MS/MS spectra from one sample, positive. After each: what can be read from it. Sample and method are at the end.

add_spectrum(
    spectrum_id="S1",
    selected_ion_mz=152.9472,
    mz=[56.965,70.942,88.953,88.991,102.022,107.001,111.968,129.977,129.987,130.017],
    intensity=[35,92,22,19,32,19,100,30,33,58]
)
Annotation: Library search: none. No formula scored well. Elutes at 0.4 min.

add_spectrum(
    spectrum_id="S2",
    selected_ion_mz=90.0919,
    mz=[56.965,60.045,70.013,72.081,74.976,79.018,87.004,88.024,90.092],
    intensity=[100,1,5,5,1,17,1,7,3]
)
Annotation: Best ion formula, uncertain: C4H12NO+. This spectrum alone may not be enough to confirm it. Some main peaks are unassigned, so the spectrum may be mixed. Elutes at 0.5 min.

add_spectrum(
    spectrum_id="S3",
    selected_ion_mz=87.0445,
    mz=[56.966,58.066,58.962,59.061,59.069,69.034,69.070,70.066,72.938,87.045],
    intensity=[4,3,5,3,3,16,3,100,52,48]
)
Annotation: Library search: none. No formula scored well. Precursor loses H2O to 69.034. Low-mass fragments fit 69.034 C4H5O+. Elutes at 0.2 min.

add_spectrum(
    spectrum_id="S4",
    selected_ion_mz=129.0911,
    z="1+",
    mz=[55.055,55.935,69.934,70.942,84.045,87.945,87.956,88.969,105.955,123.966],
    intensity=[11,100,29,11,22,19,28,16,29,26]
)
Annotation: Ion C7H13O2+, likely [M+H]+ of C7H12O2; structure open. Some main peaks are unassigned, so the spectrum may be mixed. Elutes at 0.2 min.

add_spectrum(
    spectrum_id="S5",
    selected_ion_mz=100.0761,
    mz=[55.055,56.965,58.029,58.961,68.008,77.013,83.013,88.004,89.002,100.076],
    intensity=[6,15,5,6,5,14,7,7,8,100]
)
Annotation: Best ion formula, uncertain: C5H10NO+. A better scan would help confirm this. Elutes at 0.6 min.

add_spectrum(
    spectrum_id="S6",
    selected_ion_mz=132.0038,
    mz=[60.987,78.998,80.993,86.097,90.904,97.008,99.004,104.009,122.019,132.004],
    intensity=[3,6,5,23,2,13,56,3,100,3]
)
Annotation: Likely magnesium adduct ion: MgC4H5O2Na+. Elutes at 0.3 min.

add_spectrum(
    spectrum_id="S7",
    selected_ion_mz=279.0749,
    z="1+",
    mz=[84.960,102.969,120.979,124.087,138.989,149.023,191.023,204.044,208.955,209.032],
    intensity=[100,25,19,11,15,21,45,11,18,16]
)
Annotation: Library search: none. No formula scored well. Precursor loses C2H5NO2 to 204.044. Elutes at 0.7 min.

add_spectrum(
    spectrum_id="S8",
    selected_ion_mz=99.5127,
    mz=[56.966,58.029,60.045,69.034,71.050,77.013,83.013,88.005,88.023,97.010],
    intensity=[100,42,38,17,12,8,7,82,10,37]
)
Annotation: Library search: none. No formula scored well. Elutes at 0.5 min.

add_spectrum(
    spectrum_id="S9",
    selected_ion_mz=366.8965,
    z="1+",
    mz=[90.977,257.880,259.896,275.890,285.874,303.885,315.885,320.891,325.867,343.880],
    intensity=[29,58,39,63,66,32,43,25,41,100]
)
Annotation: Likely inorganic or metal-containing ion. Elutes at 0.4 min.

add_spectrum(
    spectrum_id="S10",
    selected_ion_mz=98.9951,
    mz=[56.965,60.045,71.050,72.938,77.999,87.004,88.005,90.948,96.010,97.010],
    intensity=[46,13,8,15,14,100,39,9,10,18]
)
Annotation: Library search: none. No formula scored well. Elutes at 0.4 min.

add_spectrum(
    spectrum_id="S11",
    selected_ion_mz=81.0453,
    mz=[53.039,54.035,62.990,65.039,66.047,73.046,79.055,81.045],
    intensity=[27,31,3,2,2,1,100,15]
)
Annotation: Ion C4H5N2+, likely [M+H]+ of C4H4N2; structure open. Elutes at 0.2 min.

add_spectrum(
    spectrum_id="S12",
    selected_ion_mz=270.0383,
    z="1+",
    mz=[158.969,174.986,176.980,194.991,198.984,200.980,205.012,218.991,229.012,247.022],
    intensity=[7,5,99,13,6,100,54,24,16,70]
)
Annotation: Likely metal adduct ion. Elutes at 0.6 min.

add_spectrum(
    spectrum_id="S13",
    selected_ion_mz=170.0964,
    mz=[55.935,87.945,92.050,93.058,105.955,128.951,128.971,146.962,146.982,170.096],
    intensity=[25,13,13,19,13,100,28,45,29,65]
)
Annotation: Ion formula C12H12N+; adduct and structure open. Some main peaks are unassigned, so the spectrum may be mixed. Elutes at 0.2 min.

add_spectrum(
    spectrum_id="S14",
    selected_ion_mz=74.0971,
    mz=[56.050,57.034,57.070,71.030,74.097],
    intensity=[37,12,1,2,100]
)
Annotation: Best ion formula, uncertain: C4H12N+. Elutes at 0.4 min.

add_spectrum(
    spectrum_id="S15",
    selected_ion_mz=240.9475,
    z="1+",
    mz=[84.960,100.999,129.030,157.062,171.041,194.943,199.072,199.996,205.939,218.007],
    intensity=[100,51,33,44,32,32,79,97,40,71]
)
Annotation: Likely inorganic or metal-containing ion. A better scan would help confirm this. Elutes at 0.6 min.

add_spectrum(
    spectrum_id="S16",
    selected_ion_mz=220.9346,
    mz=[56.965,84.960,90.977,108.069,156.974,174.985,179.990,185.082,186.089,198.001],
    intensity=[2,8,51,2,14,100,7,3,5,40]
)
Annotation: Likely inorganic or metal-containing ion. Elutes at 0.6 min.

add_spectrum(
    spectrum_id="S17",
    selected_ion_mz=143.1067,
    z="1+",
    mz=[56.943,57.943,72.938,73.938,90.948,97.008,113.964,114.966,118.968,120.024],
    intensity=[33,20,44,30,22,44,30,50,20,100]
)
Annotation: Best ion formula, uncertain: C8H15O2+. Another ion of the same compound would help confirm this. Some main peaks are unassigned, so the spectrum may be mixed. Elutes at 0.2 min.

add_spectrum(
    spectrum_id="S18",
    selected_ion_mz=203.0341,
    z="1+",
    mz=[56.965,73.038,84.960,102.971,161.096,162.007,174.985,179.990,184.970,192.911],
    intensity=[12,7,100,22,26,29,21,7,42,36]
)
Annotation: Likely inorganic or metal-containing ion. Elutes at 0.4 min.

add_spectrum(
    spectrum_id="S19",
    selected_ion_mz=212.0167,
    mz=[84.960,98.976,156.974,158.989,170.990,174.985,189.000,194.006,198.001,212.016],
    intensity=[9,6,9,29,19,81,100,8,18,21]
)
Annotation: Likely calcium adduct ion: CaC6H10N3OS+. Elutes at 0.3 min.

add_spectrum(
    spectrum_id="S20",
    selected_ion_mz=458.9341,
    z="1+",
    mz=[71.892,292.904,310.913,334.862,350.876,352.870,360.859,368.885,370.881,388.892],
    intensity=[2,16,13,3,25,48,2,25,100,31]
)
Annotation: Likely inorganic or metal-containing ion. Elutes at 0.7 min.

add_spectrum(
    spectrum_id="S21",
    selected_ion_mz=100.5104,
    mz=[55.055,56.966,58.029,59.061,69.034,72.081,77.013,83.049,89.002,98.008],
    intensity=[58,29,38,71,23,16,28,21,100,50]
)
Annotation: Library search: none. No formula scored well. Elutes at 0.4 min.

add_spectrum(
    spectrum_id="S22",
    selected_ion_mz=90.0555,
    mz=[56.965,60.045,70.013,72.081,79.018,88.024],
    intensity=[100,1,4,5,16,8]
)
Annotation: Best ion formula, uncertain: C3H8NO2+. Some main peaks are unassigned, so the spectrum may be mixed. Elutes at 0.5 min.

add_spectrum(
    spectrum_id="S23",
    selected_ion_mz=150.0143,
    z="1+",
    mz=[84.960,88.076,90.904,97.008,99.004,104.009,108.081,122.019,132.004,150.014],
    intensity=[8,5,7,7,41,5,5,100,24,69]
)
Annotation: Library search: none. No formula scored well. Precursor loses H2O to 132.004, CO to 122.019. Elutes at 0.3 min.

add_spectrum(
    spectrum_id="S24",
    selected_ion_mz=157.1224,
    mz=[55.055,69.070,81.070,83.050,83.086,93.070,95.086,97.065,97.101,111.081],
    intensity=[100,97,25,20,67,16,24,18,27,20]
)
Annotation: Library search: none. No formula scored well. Precursor loses C2H6O to 111.081, C2H4O2 to 97.101. Low-mass fragments fit 97.101 C7H13+, 95.086 C7H11+, 83.086 C6H11+, 81.070 C6H9+, 69.070 C5H9+, 55.055 C4H7+. Elutes at 0.2 min.

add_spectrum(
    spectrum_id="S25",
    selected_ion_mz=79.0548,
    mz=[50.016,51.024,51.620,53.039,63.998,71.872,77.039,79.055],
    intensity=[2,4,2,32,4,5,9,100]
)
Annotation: Ion formula C6H7+; adduct and structure open. Elutes at 0.1 min.
Assigned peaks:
- 79.055 precursor
- 53.039 C4H5+
- 51.024 C4H3+

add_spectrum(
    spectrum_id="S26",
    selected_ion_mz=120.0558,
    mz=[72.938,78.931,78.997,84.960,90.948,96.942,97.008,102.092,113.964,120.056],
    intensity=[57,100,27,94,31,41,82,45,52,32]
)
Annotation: Best ion formula, uncertain: C6H6N3+. A better scan would help confirm this. Some main peaks are unassigned, so the spectrum may be mixed. Elutes at 0.2 min.

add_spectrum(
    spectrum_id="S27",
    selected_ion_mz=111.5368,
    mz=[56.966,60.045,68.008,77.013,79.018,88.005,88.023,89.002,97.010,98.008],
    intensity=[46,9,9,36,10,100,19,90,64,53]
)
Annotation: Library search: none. No formula scored well. Elutes at 0.6 min.

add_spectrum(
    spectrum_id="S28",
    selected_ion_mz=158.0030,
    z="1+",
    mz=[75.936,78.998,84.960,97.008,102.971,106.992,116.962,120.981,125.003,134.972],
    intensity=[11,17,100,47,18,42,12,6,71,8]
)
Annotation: Likely calcium adduct ion: CaC6H4N3+. Elutes at 0.3 min.

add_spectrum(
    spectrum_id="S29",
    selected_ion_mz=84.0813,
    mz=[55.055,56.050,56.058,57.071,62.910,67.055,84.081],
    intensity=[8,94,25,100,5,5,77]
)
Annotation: Ion C5H10N+, likely [M+H]+ of C5H9N; structure open. Elutes at 0.1 min.
Assigned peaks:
- 84.081 precursor
- 67.055 C5H7+
- 57.071 C4H9+
- 56.050 C3H6N+
- 55.055 C4H7+
Chance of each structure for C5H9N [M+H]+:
- 0.32 Pentanenitrile, CCCCC#N
- 0.21 2-Methylbutyronitrile, CCC(C)C#N
- 0.06 Isovaleronitrile, CC(C)CC#N
- 0.06 3-methyl-1-azabicyclo[2.1.0]pentane, CC1CN2CC12
- 0.04 3-ethyl-2-methyl-2H-azirine, CCC1=NC1C
- 0.31 none of these

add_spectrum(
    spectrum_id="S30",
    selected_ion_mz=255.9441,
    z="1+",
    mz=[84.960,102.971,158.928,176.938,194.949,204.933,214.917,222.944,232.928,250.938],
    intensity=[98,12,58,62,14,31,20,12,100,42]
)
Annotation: Likely inorganic or metal-containing ion. Elutes at 0.3 min.

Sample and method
Instrument: Q Exactive Plus
Sample: extract: methanol/dichloromethane/ethyl acetate/acetonitrile 1:1:1:1; material: backyard soil; state: OK; method: C18 reverse phase, positive mode, Q Exactive Plus; setting: city: McLoud
Title: Universtiy of Oklahoma USA soils 2019
